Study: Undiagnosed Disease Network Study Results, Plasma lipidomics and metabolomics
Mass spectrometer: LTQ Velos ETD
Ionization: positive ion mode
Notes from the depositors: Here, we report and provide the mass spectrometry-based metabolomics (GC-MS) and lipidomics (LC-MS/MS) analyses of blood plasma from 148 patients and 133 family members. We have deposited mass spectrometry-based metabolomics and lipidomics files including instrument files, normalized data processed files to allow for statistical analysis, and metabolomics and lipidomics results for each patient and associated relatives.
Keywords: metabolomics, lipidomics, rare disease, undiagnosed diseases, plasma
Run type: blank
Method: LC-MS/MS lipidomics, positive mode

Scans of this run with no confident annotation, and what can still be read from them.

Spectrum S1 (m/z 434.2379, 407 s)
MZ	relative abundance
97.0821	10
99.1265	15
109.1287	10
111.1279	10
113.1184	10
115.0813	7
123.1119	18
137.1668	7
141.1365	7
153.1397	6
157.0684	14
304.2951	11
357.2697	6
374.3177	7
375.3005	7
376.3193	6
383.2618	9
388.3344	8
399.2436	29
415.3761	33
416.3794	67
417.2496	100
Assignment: Tentative composition C20H36NO9+. A better scan would help confirm this.

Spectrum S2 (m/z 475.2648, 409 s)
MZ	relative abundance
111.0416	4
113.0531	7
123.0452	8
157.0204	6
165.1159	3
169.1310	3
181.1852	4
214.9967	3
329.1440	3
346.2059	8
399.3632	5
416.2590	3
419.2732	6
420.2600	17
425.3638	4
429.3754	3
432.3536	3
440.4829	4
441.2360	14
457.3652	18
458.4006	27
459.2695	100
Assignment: Tentative composition C22H39N2O9+. This ion alone may not settle the call.

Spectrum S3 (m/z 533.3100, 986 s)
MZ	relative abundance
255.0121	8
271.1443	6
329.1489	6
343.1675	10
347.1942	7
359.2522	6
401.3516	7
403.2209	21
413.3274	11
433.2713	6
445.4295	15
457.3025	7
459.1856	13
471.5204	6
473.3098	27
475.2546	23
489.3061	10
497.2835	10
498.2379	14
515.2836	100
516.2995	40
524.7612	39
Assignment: Tentative composition C30H45O8+.

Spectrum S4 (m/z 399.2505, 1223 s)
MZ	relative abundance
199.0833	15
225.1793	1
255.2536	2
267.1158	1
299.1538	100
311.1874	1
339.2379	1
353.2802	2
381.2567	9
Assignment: Ion formula C18H40O7P+; adduct and structure open. A better scan would help confirm this. Some main peaks are unassigned, so the spectrum may be mixed.
